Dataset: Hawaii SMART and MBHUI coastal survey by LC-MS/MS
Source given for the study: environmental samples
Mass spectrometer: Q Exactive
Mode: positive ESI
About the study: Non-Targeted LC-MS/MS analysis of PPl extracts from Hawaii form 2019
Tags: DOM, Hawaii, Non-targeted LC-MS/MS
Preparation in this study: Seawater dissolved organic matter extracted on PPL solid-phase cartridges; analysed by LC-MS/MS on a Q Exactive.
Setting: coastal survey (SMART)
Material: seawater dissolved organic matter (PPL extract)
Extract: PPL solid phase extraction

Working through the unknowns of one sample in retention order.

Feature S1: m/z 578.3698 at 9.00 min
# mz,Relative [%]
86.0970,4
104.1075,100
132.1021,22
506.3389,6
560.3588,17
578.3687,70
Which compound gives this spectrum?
Tentative composition C32H52NO8+. Confidence 0.52.
Peak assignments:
- 86.0970 C5H12N+
- 104.1075 C5H14NO+
- 132.1021 C6H14NO2+
- 560.3588 C32H50NO7+
- 578.3687 precursor

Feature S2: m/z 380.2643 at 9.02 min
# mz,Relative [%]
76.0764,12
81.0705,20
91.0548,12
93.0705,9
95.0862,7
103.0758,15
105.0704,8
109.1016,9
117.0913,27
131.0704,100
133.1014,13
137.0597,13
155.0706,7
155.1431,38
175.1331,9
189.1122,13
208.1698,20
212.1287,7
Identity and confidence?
C18H38NO7+; most likely C18H34O7 as [M+NH4]+. No structure assigned. Confidence 0.86.
Peak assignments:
- 81.0705 C6H9+
- 91.0548 C7H7+
- 93.0705 C7H9+
- 95.0862 C7H11+
- 103.0758 C5H11O2+
- 105.0704 C8H9+
- 109.1016 C8H13+
- 117.0913 C6H13O2+
- 131.0704 C6H11O3+
- 133.1014 C10H13+
- 137.0597 C8H9O2+
- 155.0706 C8H11O3+
- 155.1431 C10H19O+
- 175.1331 C9H19O3+
- 189.1122 C9H17O4+
- 208.1698 C13H22NO+

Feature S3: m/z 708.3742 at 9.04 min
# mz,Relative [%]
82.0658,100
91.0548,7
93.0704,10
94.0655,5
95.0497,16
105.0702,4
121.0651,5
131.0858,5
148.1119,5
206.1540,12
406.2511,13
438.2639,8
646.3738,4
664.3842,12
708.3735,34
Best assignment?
Candidate ion formulas, none certain: C40H54NO10+ 0.79. The first would be C40H53NO10 as [M+H]+. If C40H54NO10+: main product ions: 664.3842 C39H54NO8+, 646.3738 C39H52NO7+, 438.2639 C27H36NO4+, 206.1540 C13H20NO+, 148.1119 C10H14N+, 131.0858 C10H11+, 121.0651 C8H9O+, 105.0702 C8H9+, 95.0497 C6H7O+, 94.0655 C6H8N+, 93.0704 C7H9+, 91.0548 C7H7+, 82.0658 C5H8N+.

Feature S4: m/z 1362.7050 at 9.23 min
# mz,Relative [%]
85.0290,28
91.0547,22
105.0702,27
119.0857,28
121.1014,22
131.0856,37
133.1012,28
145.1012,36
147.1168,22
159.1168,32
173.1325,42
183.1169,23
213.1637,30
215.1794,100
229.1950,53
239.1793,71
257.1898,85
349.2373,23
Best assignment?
Tentative composition C66H108NO28+.
Peak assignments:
- 85.0290 C4H5O2+
- 91.0547 C7H7+
- 105.0702 C8H9+
- 119.0857 C9H11+
- 121.1014 C9H13+
- 131.0856 C10H11+
- 133.1012 C10H13+
- 145.1012 C11H13+
- 147.1168 C11H15+
- 159.1168 C12H15+
- 173.1325 C13H17+
- 183.1169 C14H15+
- 213.1637 C16H21+
- 215.1794 C16H23+
- 229.1950 C17H25+
- 239.1793 C18H23+
- 257.1898 C18H25O+
- 349.2373 C21H33O4+

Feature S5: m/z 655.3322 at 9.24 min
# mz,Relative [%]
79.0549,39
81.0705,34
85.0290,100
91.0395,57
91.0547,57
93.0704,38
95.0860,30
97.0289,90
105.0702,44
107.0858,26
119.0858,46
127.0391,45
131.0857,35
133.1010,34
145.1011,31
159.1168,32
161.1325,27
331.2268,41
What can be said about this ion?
Tentative composition C33H51O13+.
Peak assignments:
- 79.0549 C6H7+
- 81.0705 C6H9+
- 85.0290 C4H5O2+
- 91.0395 C3H7O3+
- 91.0547 C7H7+
- 93.0704 C7H9+
- 95.0860 C7H11+
- 97.0289 C5H5O2+
- 105.0702 C8H9+
- 107.0858 C8H11+
- 119.0858 C9H11+
- 127.0391 C6H7O3+
- 131.0857 C10H11+
- 133.1010 C10H13+
- 145.1011 C11H13+
- 159.1168 C12H15+
- 161.1325 C12H17+
- 331.2268 C21H31O3+

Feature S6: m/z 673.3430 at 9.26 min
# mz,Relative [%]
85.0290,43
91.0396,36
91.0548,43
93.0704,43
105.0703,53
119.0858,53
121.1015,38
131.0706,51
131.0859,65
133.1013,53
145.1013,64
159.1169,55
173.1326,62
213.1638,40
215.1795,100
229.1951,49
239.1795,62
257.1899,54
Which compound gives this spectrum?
Tentative composition C33H53O14+.
Peak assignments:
- 85.0290 C4H5O2+
- 91.0396 C3H7O3+
- 91.0548 C7H7+
- 93.0704 C7H9+
- 105.0703 C8H9+
- 119.0858 C9H11+
- 121.1015 C9H13+
- 131.0706 C6H11O3+
- 131.0859 C10H11+
- 133.1013 C10H13+
- 145.1013 C11H13+
- 159.1169 C12H15+
- 173.1326 C13H17+
- 213.1638 C16H21+
- 215.1795 C16H23+
- 229.1951 C17H25+
- 239.1795 C18H23+
- 257.1899 C18H25O+

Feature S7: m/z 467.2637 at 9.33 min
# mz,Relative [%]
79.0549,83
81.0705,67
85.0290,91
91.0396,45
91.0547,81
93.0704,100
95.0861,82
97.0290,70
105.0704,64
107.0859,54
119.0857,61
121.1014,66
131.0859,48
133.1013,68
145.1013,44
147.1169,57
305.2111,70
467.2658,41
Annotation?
Probably MGMG 16:4, C25H40O9, as [M+H-H2O]+. Confidence 0.76.
Peak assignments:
- 79.0549 C6H7+
- 81.0705 C6H9+
- 85.0290 C4H5O2+
- 91.0396 C3H7O3+
- 91.0547 C7H7+
- 93.0704 C7H9+
- 95.0861 C7H11+
- 97.0290 C5H5O2+
- 105.0704 C8H9+
- 107.0859 C8H11+
- 119.0857 C9H11+
- 121.1014 C9H13+
- 131.0859 C10H11+
- 133.1013 C10H13+
- 145.1013 C11H13+
- 147.1169 C11H15+
- 305.2111 C19H29O3+
- 467.2658 precursor

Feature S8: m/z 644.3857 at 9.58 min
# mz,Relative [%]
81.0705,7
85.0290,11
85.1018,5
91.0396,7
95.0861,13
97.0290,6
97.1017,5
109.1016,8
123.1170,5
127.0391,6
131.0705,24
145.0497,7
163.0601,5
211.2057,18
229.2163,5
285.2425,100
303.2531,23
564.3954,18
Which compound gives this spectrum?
Tentative composition C29H58NO14+.
Peak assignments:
- 81.0705 C6H9+
- 85.0290 C4H5O2+
- 85.1018 C6H13+
- 91.0396 C3H7O3+
- 95.0861 C7H11+
- 97.0290 C5H5O2+
- 97.1017 C7H13+
- 109.1016 C8H13+
- 123.1170 C9H15+
- 127.0391 C6H7O3+
- 131.0705 C6H11O3+
- 145.0497 C6H9O4+
- 163.0601 C6H11O5+
- 211.2057 C14H27O+
- 229.2163 C14H29O2+
- 285.2425 C17H33O3+
- 303.2531 C17H35O4+

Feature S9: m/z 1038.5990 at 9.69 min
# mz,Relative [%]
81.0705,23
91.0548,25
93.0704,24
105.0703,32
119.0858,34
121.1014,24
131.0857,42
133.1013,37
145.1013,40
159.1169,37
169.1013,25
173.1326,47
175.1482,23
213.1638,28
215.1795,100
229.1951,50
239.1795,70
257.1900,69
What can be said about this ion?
Fragments with one fitting formula: 173.1326 C13H17+, 169.1013 C13H13+, 159.1169 C12H15+, 145.1013 C11H13+, 133.1013 C10H13+, 131.0857 C10H11+, 121.1014 C9H13+, 119.0858 C9H11+, 105.0703 C8H9+, 93.0704 C7H9+, 91.0548 C7H7+, 81.0705 C6H9+. Possible markers: 91.0548 (benzyl or tropylium).

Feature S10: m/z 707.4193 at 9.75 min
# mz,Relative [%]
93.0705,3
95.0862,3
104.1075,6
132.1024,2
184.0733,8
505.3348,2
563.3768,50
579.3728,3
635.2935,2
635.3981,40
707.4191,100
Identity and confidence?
C33H64NaO14+; most likely C33H64O14 as [M+Na]+. No structure assigned. Class: Carboxylic acids and derivatives. This ion alone may not settle the call. Confidence 0.81.
Peak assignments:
- 93.0705 C7H9+
- 95.0862 C7H11+
- 184.0733 C9H12O4+•
- 505.3348 C24H50NaO9+
- 563.3768 C27H56NaO10+
- 579.3728 C27H56NaO11+
- 635.3981 C30H60NaO12+
- 707.4191 precursor

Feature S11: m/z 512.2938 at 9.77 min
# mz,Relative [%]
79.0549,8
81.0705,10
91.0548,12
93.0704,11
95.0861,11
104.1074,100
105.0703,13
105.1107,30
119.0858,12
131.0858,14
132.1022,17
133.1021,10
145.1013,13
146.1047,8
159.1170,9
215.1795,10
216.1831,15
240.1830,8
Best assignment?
Fragments with one fitting formula: 159.1170 C12H15+, 145.1013 C11H13+, 132.1022 C6H14NO2+, 131.0858 C10H11+, 119.0858 C9H11+, 105.0703 C8H9+, 104.1074 C5H14NO+, 95.0861 C7H11+, 93.0704 C7H9+, 91.0548 C7H7+, 81.0705 C6H9+, 79.0549 C6H7+. Possible markers: 104.1074 (choline).

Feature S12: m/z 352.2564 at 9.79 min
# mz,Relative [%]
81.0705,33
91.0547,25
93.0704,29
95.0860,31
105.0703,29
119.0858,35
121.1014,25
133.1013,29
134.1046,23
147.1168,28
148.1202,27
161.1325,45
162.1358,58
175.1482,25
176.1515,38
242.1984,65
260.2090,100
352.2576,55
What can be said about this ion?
The ion is C21H35O4+. The selected precursor is its M+1 isotope peak.

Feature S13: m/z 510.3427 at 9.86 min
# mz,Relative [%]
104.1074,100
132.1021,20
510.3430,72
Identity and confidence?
Likely LDGCC 18:4, CCC=CCC=CCC=CCC=CCCCCC(=O)OCC(O)COC(OCC[N+](C)(C)C)C(=O)[O-] or a close isomer (C28H47NO7, [M+H]+). Confidence 0.76.
Peak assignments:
- 104.1074 C5H14NO+
- 132.1021 C6H14NO2+
- 510.3430 precursor
Ranked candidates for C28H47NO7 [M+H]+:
- LDGCC 18:4, CCC=CCC=CCC=CCC=CCCCCC(=O)OCC(O)COC(OCC[N+](C)(C)C)C(=O)[O-]: 0.76
- none of these: 0.24

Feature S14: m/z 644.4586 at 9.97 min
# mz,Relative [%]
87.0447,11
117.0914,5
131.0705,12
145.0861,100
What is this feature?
C31H66NO12+; most likely C31H62O12 as [M+NH4]+. No structure assigned. This scan alone may not settle the call. Confidence 0.81.
Peak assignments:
- 87.0447 C4H7O2+
- 117.0914 C6H13O2+
- 131.0705 C6H11O3+
- 145.0861 C7H13O3+

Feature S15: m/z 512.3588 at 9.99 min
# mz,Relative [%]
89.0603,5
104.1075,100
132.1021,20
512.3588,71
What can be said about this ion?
Likely LDGCC 18:3, CCC=CCC=CCC=CCCCCCCCC(=O)OCC(O)COC(OCC[N+](C)(C)C)C(=O)[O-] or a close isomer (C28H49NO7, [M+H]+). Class: Fatty Acyls. Confidence 0.72.
Peak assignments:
- 104.1075 C5H14NO+
- 132.1021 C6H14NO2+
- 512.3588 precursor
Ranked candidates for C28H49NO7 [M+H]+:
- LDGCC 18:3, CCC=CCC=CCC=CCCCCCCCC(=O)OCC(O)COC(OCC[N+](C)(C)C)C(=O)[O-]: 0.72
- none of these: 0.28

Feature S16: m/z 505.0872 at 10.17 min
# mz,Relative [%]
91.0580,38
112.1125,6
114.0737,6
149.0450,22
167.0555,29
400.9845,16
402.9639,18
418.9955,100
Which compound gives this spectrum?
Fragments with one fitting formula: 149.0450 C5H9O5+, 112.1125 C7H14N+.

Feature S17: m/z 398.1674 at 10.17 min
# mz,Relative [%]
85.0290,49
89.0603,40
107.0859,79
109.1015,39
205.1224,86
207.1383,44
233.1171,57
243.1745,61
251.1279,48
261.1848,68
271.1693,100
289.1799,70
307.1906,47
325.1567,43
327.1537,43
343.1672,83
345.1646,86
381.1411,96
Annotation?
Precursor loses NH3 to 381.1411. Fragments with one fitting formula: 109.1015 C8H13+, 107.0859 C8H11+, 89.0603 C4H9O2+, 85.0290 C4H5O2+. Possible markers: 89.0603 (polyethylene glycol unit).

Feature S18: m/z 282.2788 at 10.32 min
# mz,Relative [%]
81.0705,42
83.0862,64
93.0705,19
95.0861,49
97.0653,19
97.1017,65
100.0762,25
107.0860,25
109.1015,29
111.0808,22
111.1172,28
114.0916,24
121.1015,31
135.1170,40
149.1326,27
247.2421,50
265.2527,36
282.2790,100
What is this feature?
Tentatively the lipid FA 18:1 amide (C18H35NO, [M+H]+). Confidence 0.52.
Peak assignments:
- 81.0705 C6H9+
- 83.0862 C6H11+
- 93.0705 C7H9+
- 95.0861 C7H11+
- 97.0653 C6H9O+
- 97.1017 C7H13+
- 100.0762 C5H10NO+
- 107.0860 C8H11+
- 109.1015 C8H13+
- 111.0808 C7H11O+
- 111.1172 C8H15+
- 114.0916 C6H12NO+
- 121.1015 C9H13+
- 135.1170 C10H15+
- 149.1326 C11H17+
- 247.2421 C18H31+
- 265.2527 C18H33O+
- 282.2790 precursor

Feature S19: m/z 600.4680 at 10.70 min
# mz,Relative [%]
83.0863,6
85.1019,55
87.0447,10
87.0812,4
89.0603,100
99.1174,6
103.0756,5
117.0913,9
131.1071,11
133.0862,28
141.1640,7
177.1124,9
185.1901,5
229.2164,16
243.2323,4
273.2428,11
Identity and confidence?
Likely Polidocanol, CCCCCCCCCCCCOCCOCCOCCOCCOCCOCCOCCOCCOCCO or a close isomer (C30H62O10, [M+NH4]+). Class: Organooxygen compounds. Confidence 0.86.
Peak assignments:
- 83.0863 C6H11+
- 85.1019 C6H13+
- 87.0447 C4H7O2+
- 87.0812 C5H11O+
- 89.0603 C4H9O2+
- 99.1174 C7H15+
- 103.0756 C5H11O2+
- 117.0913 C6H13O2+
- 131.1071 C7H15O2+
- 133.0862 C6H13O3+
- 141.1640 C10H21+
- 177.1124 C8H17O4+
- 185.1901 C12H25O+
- 229.2164 C14H29O2+
- 243.2323 C15H31O2+
- 273.2428 C16H33O3+

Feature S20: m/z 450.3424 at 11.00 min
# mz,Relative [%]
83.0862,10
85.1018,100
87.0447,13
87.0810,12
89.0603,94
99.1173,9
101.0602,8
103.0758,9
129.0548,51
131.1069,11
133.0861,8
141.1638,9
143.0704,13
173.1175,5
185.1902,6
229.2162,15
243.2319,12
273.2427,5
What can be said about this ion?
Tentative composition C23H48NO7+. Confidence 0.84.
Peak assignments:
- 83.0862 C6H11+
- 85.1018 C6H13+
- 87.0447 C4H7O2+
- 87.0810 C5H11O+
- 89.0603 C4H9O2+
- 99.1173 C7H15+
- 101.0602 C5H9O2+
- 103.0758 C5H11O2+
- 129.0548 C6H9O3+
- 131.1069 C7H15O2+
- 133.0861 C6H13O3+
- 141.1638 C10H21+
- 143.0704 C7H11O3+
- 173.1175 C9H17O3+
- 185.1902 C12H25O+
- 229.2162 C14H29O2+
- 243.2319 C15H31O2+
- 273.2427 C16H33O3+

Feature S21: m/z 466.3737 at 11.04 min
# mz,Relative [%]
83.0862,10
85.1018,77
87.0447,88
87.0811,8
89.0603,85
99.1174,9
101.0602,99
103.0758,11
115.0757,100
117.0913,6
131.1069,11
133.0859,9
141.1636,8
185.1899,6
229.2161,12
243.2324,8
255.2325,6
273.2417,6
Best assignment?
[M+NH4]+ of C24H48O7; a weak lead is C=COCCOCCOCCOCCOCCOCCOCCCCCCCCCC or something close to it. Confidence 0.50.
Peak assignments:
- 83.0862 C6H11+
- 85.1018 C6H13+
- 87.0447 C4H7O2+
- 87.0811 C5H11O+
- 99.1174 C7H15+
- 101.0602 C5H9O2+
- 103.0758 C5H11O2+
- 115.0757 C6H11O2+
- 117.0913 C6H13O2+
- 131.1069 C7H15O2+
- 141.1636 C10H21+
- 185.1899 C12H25O+
- 229.2161 C14H29O2+
- 243.2324 C15H31O2+
- 255.2325 C16H31O2+
Ranked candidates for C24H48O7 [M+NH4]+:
- C=COCCOCCOCCOCCOCCOCCOCCCCCCCCCC: 0.21
- none of these: 0.79

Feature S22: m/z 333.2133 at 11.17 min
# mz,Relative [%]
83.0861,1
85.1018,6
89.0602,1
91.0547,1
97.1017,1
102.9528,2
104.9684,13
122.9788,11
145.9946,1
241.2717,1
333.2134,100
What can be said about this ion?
Fragments with one fitting formula: 91.0547 C7H7+, 89.0602 C4H9O2+, 85.1018 C6H13+.

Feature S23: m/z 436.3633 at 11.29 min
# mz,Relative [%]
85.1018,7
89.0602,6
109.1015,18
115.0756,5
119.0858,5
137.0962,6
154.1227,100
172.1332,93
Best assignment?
Tentative composition C23H50NO6+. This ion alone may not settle the call. Confidence 0.73.
Peak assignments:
- 85.1018 C6H13+
- 109.1015 C8H13+
- 115.0756 C6H11O2+
- 119.0858 C9H11+
- 137.0962 C9H13O+
- 154.1227 C9H16NO+
- 172.1332 C9H18NO2+

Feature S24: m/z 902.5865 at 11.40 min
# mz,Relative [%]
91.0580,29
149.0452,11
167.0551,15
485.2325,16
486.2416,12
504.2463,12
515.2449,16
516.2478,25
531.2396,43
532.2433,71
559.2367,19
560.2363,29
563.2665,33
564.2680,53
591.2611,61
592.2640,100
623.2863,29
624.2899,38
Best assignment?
Tentative composition C56H77N4O6+. The selected precursor is its M+1 isotope peak.

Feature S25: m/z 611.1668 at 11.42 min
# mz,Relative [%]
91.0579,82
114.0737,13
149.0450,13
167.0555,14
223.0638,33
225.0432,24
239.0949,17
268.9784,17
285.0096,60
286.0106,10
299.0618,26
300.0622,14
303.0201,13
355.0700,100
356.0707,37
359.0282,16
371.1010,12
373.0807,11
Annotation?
Reads as siloxane background ion. Confidence 0.95.
